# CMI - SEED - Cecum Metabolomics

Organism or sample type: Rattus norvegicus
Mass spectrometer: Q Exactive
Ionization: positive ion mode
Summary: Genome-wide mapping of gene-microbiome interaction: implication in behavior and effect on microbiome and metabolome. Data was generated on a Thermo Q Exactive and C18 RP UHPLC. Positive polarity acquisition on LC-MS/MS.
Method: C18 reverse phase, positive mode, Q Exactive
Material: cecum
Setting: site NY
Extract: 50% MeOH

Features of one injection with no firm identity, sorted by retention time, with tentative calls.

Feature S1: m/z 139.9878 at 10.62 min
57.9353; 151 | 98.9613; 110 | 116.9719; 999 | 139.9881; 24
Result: Reads as inorganic or metal-containing ion. (p = 0.80)

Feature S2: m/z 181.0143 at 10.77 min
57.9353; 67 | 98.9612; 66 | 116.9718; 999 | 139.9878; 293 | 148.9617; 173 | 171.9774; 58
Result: Reads as inorganic or metal-containing ion. (p = 0.80)

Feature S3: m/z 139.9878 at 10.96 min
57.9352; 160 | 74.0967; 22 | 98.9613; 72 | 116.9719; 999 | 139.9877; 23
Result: Reads as inorganic or metal-containing ion. (p = 0.80)

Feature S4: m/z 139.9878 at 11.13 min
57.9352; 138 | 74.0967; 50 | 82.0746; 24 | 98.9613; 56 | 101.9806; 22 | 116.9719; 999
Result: Reads as inorganic or metal-containing ion. This scan alone may not settle the call. (p = 0.78)

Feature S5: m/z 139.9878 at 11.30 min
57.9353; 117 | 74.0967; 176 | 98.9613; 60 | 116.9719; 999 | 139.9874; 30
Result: Reads as inorganic or metal-containing ion. (p = 0.80)

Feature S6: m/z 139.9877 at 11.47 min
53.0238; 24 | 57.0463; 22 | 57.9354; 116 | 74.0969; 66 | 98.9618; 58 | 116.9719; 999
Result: Reads as inorganic or metal-containing ion. This scan alone may not settle the call. (p = 0.78)

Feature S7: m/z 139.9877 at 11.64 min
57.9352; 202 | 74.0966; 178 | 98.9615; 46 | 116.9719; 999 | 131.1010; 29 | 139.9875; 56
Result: Reads as inorganic or metal-containing ion. This scan alone may not settle the call. (p = 0.78)

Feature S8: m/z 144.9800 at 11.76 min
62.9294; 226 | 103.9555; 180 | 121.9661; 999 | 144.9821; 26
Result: Reads as inorganic or metal-containing ion. This scan alone may not settle the call. (p = 0.78)

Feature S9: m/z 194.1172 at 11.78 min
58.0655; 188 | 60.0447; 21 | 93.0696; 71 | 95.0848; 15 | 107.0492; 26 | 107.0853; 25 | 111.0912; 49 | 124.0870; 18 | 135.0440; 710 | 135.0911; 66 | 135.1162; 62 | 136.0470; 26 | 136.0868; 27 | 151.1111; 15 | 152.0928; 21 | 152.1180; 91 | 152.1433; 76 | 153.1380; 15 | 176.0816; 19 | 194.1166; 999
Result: [M]+ of C11H16NO2; best candidate, uncertain: (4-carboxyphenyl)methyl-trimethylazanium, C[N+](C)(C)Cc1ccc(C(=O)O)cc1. (p = 0.53).
Chance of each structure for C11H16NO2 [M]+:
  (4-carboxyphenyl)methyl-trimethylazanium, C[N+](C)(C)Cc1ccc(C(=O)O)cc1: 53%
  (3-carboxyphenyl)methyl-trimethylazanium, C[N+](C)(C)Cc1cccc(C(=O)O)c1: 6%
  something else: 41%

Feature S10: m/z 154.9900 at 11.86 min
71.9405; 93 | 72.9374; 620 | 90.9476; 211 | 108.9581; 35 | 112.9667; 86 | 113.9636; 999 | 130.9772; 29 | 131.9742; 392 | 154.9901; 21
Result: Reads as inorganic or metal-containing ion. (p = 0.80)

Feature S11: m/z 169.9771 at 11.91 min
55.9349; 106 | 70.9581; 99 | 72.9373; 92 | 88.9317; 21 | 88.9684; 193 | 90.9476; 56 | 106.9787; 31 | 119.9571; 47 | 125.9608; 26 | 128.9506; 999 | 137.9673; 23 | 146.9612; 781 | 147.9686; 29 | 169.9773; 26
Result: Reads as inorganic or metal-containing ion. (p = 0.80)

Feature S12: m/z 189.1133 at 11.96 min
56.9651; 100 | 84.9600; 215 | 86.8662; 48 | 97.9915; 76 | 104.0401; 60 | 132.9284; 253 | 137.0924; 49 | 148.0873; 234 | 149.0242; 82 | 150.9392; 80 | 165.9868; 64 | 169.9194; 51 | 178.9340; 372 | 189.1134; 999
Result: Best ion formula, uncertain: C10H13N4+. This scan alone may not settle the call.

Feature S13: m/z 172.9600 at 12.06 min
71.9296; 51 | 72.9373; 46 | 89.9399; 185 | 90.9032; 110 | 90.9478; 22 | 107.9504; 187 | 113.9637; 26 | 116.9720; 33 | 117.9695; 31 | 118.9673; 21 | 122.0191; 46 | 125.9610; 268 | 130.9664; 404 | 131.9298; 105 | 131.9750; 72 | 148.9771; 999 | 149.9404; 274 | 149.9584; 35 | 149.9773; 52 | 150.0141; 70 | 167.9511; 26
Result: Reads as inorganic or metal-containing ion. (p = 0.80)

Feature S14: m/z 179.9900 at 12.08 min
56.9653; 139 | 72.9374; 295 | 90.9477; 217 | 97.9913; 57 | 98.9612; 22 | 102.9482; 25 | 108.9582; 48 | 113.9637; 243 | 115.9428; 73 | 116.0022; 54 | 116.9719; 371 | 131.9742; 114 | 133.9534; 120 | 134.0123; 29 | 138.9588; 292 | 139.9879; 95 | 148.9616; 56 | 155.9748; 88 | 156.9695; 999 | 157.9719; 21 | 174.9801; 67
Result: Reads as inorganic or metal-containing ion. (p = 0.80)

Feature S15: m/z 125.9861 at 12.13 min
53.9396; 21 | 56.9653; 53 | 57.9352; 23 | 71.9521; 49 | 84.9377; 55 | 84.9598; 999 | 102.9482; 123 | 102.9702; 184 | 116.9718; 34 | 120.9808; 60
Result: Reads as inorganic or metal-containing ion. (p = 0.80)

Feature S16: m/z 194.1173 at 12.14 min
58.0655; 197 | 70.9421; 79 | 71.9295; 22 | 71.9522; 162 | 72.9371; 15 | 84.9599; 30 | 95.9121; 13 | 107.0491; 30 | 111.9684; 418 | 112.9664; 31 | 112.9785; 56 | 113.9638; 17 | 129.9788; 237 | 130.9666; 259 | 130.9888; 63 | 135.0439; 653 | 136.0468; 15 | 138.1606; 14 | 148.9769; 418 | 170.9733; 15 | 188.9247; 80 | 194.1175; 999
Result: Likely formula C11H16NO2 ([M]+, ion C11H16NO2+).

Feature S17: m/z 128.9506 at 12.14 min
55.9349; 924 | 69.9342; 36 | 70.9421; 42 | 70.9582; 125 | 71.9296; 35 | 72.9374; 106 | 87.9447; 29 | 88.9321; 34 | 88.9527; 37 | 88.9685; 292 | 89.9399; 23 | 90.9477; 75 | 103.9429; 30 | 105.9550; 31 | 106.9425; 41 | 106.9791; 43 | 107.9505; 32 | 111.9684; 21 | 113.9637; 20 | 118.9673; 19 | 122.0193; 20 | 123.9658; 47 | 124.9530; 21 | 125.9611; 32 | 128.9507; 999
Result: Reads as inorganic or metal-containing ion. (p = 0.80)

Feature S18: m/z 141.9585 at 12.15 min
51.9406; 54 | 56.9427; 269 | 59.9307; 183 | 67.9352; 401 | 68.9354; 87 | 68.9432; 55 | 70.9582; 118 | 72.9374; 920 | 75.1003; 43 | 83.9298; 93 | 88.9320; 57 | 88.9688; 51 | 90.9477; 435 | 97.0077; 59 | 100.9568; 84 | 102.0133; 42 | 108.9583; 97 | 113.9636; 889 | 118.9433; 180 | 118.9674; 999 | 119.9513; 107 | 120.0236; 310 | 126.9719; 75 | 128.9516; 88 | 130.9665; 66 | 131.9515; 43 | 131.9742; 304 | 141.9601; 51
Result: Reads as inorganic or metal-containing ion. (p = 0.80)

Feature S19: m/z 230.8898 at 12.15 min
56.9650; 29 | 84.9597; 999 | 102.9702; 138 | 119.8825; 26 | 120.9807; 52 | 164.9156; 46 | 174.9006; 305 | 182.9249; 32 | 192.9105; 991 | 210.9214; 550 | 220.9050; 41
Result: Reads as inorganic or metal-containing ion. (p = 0.80)
